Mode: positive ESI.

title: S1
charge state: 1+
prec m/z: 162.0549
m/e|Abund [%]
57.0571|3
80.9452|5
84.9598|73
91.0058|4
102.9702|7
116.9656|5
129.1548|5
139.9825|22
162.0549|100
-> Reads as metal adduct ion. (p = 0.53). Observed at 0.9 min.

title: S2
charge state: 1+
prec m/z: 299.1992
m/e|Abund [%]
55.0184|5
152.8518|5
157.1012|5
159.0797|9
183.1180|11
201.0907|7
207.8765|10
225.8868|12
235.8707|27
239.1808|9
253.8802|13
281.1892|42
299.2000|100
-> Composition C20H27O2+; not identified further. This scan alone may not settle the call. Observed at 4.5 min.

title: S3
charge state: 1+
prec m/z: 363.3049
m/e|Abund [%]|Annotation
69.0702|4|C5H9+
157.1021|14|C12H13+
195.1170|6|C15H15+
209.1337|12|
211.1493|5|
223.1488|12|C17H19+
250.1728|4|
270.0619|3|
285.2976|3|
363.3050|100|C27H39+ (precursor)
-> Tentative composition C27H39+. This scan alone may not settle the call. (p = 0.89). Observed at 7.9 min.

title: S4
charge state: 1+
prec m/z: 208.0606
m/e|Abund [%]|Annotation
84.9598|4|
96.0469|2|
130.1311|2|
143.9961|2|
149.0598|8|C9H9O2+ (loss of CHNO2)
162.0550|100|C9H8NO2+ (loss of CH2O2)
163.0591|3|
184.9693|8|
185.9287|5|
203.9383|17|
208.0600|15|C10H10NO4+ (precursor)
-> Likely formula C10H9NO4 ([M+H]+, ion C10H10NO4+). (p = 0.89). Observed at 1.5 min.

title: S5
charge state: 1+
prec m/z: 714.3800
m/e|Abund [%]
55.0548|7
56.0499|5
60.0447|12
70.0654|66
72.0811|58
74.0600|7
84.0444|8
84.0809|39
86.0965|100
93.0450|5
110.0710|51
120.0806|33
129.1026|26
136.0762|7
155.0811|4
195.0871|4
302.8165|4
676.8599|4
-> Unknown. Observed at 4.4 min.

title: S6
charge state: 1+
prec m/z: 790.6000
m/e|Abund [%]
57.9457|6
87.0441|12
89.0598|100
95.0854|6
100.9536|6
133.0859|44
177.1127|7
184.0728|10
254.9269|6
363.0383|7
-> Unknown. Observed at 7.2 min.

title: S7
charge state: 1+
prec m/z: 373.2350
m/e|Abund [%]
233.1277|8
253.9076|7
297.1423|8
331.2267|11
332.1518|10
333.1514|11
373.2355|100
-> Tentative composition C21H34NaO4+. This scan alone may not settle the call. Observed at 7.5 min.

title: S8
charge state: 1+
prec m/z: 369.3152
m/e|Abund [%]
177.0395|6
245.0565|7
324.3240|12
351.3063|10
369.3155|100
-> Tentative composition C26H41O+. This scan alone may not settle the call. Observed at 7.4 min.

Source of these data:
Organism or sample type: Mus musculus
Mass spectrometer: Q Exactive
Sample metadata: method: C18 reverse phase, positive ESI, Q Exactive; extract: methanol-water (1:1); sex: female; material: bladder
Study: ABX 3D Mouse Plates 17-21
